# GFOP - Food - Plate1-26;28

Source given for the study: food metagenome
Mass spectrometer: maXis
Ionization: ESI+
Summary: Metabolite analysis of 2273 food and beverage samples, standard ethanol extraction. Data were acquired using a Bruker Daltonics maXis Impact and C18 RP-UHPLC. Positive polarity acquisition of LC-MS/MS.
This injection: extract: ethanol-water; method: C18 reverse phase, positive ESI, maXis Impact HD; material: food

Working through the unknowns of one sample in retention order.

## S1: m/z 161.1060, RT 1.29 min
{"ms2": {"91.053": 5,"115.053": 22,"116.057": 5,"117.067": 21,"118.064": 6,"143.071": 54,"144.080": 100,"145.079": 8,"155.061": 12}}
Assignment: Likely Tryptamine, NCCc1c[nH]c2ccccc12 (C10H12N2, [M+H]+). Class: Indoles and derivatives. Confidence 0.83.
Peaks:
  m/z 91.053 C7H7+ (loss of C3H6N2)
  m/z 115.053 C9H7+ (loss of CH6N2)
  m/z 118.064 C8H8N+ (loss of C2H5N)
  m/z 144.080 C10H10N+ (loss of NH3)
Possible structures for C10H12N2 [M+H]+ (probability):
  Tryptamine, NCCc1c[nH]c2ccccc12 (83%)
  something else (17%)

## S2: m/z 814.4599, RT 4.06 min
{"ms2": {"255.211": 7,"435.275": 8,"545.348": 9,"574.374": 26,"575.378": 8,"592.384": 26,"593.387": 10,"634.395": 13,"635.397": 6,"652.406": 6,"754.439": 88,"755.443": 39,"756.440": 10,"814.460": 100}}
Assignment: Mass differences fit C2H4O2 to 754.439, C6H12O6 to 634.395. No formula scored well. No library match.

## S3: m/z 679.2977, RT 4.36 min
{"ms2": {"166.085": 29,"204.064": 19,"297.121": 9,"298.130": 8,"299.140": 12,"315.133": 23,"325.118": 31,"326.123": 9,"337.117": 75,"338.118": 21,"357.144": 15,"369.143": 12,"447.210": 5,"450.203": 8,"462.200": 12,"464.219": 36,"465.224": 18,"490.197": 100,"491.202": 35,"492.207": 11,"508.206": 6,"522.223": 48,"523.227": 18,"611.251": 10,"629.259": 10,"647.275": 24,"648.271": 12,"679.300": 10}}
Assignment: Tentatively Hv-NCC-1, COC(=O)C1C(=O)c2c([nH]c(Cc3[nH]c(C=O)c(C)c3CCO)c2C)C1c1[nH]c(CC2NC(=O)C(C(O)CO)=C2C)c(C)c1CCC(=O)O (C35H42N4O10, [M+H]+). Class: Tetrapyrroles and derivatives. Confidence 0.68.
Peaks:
  m/z 166.085 C9H12NO2+
  m/z 204.064 C11H10NO3+
  m/z 297.121 C17H17N2O3+
  m/z 298.130 C20H16N3+
  m/z 299.140 C22H19O+
  m/z 315.133 C17H19N2O4+
  m/z 337.117 C19H17N2O4+
  m/z 462.200 C26H28N3O5+
  m/z 629.259 C34H37N4O8+ (loss of CH6O2)
  m/z 679.300 C35H43N4O10+ (precursor)
Possible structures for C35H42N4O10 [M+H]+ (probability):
  Hv-NCC-1, COC(=O)C1C(=O)c2c([nH]c(Cc3[nH]c(C=O)c(C)c3CCO)c2C)C1c1[nH]c(CC2NC(=O)C(C(O)CO)=C2C)c(C)c1CCC(=O)O (68%)
  something else (32%)

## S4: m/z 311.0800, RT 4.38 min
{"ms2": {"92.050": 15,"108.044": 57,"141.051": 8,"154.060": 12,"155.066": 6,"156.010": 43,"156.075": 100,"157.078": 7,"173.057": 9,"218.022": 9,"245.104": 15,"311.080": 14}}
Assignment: Likely Sulfadimethoxine, COc1cc(NS(=O)(=O)c2ccc(N)cc2)nc(OC)n1 (C12H14N4O4S, [M+H]+). Class: Benzene and substituted derivatives. Confidence 0.79.
Peaks:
  m/z 92.050 C6H6N+
  m/z 108.044 C6H6NO+
  m/z 154.060 C6H8N3O2+
  m/z 156.010 C6H6NO2S+
  m/z 156.075 C6H10N3O2+
  m/z 218.022 C6H8N3O4S+ (loss of C6H7N)
  m/z 245.104 C12H13N4O2+ (loss of H2O2S)
  m/z 311.080 C12H15N4O4S+ (precursor)
Possible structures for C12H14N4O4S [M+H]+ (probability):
  Sulfadimethoxine, COc1cc(NS(=O)(=O)c2ccc(N)cc2)nc(OC)n1 (79%)
  sulphamoprine, COc1cc(OC)nc(NS(=O)(=O)c2ccc(N)cc2)n1 (9%)
  Sulfadoxine, COc1ncnc(NS(=O)(=O)c2ccc(N)cc2)c1OC (5%)
  something else (7%)

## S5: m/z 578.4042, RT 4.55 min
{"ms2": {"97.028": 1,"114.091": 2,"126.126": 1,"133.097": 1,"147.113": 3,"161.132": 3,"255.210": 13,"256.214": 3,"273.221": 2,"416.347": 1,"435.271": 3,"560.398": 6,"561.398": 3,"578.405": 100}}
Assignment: Likely CC1CCC2(NC1)OC1CC3C4CCC5CC(OC6OC(CO)C(O)C(O)C6O)CCC5(C)C4CCC3(C)C1C2C or a close isomer (C33H55NO7, [M+H]+). Class: Steroids and steroid derivatives. Confidence 0.71.
Peaks:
  m/z 97.028 C5H5O2+
  m/z 114.091 C6H12NO+
  m/z 126.126 C8H16N+
  m/z 161.132 C12H17+
  m/z 255.210 C19H27+
  m/z 273.221 C19H29O+
  m/z 435.271 C25H39O6+
  m/z 578.405 C33H56NO7+ (precursor)
Possible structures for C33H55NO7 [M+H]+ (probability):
  CC1CCC2(NC1)OC1CC3C4CCC5CC(OC6OC(CO)C(O)C(O)C6O)CCC5(C)C4CCC3(C)C1C2C (71%)
  something else (29%)

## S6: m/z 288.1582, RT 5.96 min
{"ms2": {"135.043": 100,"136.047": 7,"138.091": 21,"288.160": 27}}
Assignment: Likely Piperanine, O=C(C=CCCc1ccc2c(c1)OCO2)N1CCCCC1 (C17H21NO3, [M+H]+). Class: Benzodioxoles. Confidence 0.84.
Peaks:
  m/z 135.043 C8H7O2+ methylenedioxybenzyl or methoxybenzoyl
  m/z 138.091 C8H12NO+
  m/z 288.160 C17H22NO3+ (precursor)
Possible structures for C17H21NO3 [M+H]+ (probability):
  Piperanine, O=C(C=CCCc1ccc2c(c1)OCO2)N1CCCCC1 (84%)
  something else (16%)

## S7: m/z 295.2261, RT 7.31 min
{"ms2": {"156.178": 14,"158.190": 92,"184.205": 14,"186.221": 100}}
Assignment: Ion formula C18H31O3+; adduct and structure open. This scan alone may not settle the call. Some main peaks are unassigned, so the spectrum may be mixed.

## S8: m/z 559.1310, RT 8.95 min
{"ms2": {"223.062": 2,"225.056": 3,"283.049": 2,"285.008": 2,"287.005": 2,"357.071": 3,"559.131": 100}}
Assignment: Reads as siloxane background ion. This scan alone may not settle the call. Confidence 0.93.

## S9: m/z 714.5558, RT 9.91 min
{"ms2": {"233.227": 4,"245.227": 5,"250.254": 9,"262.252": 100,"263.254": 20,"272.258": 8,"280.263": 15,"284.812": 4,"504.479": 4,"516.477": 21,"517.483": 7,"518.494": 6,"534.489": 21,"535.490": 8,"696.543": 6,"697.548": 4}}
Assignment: A weak lead: HexCer 34:2;O3, C40H75NO9, [M+H]+. Confidence 0.53.
Peaks:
  m/z 233.227 C17H29+
  m/z 262.252 C18H32N+
  m/z 272.258 C16H34NO2+
  m/z 280.263 C18H34NO+
  m/z 504.479 C33H62NO2+
  m/z 516.477 C34H62NO2+
  m/z 518.494 C34H64NO2+
  m/z 534.489 C34H64NO3+
  m/z 696.543 C40H74NO8+ (loss of H2O)

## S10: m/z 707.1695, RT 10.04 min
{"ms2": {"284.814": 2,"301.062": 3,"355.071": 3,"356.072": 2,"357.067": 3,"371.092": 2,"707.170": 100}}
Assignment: Reads as siloxane background ion. This scan alone may not settle the call. Confidence 0.93.

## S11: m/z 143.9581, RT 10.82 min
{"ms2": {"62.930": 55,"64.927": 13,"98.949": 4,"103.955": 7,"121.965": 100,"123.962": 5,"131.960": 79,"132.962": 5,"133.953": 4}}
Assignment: Reads as inorganic or metal-containing ion. Confidence 0.80.

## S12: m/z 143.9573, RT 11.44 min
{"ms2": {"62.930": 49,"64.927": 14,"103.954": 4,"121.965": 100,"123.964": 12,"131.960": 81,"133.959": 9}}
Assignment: Reads as inorganic or metal-containing ion. Confidence 0.80.

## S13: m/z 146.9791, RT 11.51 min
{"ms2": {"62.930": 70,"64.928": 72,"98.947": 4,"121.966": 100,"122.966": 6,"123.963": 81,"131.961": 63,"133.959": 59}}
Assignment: Reads as inorganic or metal-containing ion. Confidence 0.80.

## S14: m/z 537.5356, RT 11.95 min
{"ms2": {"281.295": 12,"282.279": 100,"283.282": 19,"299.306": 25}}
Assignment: Tentatively N-[2-(hexadecanoylamino)ethyl]hexadecanamide, CCCCCCCCCCCCCCCC(=O)NCCNC(=O)CCCCCCCCCCCCCCC or a related isomer (C34H68N2O2, [M+H]+). Class: Fatty Acyls. Confidence 0.68.
Peaks:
  m/z 281.295 C18H37N2+
  m/z 282.279 C18H36NO+
  m/z 299.306 C18H39N2O+
Possible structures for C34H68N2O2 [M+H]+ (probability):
  N-[2-(hexadecanoylamino)ethyl]hexadecanamide, CCCCCCCCCCCCCCCC(=O)NCCNC(=O)CCCCCCCCCCCCCCC (68%)
  something else (32%)

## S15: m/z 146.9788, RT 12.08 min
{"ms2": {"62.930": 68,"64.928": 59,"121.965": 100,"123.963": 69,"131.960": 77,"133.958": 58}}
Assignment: Reads as inorganic or metal-containing ion. Confidence 0.80.

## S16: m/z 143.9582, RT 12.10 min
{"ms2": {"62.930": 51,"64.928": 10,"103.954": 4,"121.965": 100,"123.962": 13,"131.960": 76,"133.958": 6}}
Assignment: Reads as inorganic or metal-containing ion. Confidence 0.80.

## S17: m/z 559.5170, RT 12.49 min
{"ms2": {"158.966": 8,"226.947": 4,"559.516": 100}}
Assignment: Reads as inorganic or metal-containing ion. This scan alone may not settle the call. Confidence 0.78.

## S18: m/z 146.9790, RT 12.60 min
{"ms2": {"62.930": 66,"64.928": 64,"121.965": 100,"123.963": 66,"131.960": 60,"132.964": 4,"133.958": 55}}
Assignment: Reads as inorganic or metal-containing ion. Confidence 0.80.

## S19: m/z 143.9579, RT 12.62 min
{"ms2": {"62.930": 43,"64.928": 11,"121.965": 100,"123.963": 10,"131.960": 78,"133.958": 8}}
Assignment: Reads as inorganic or metal-containing ion. Confidence 0.80.
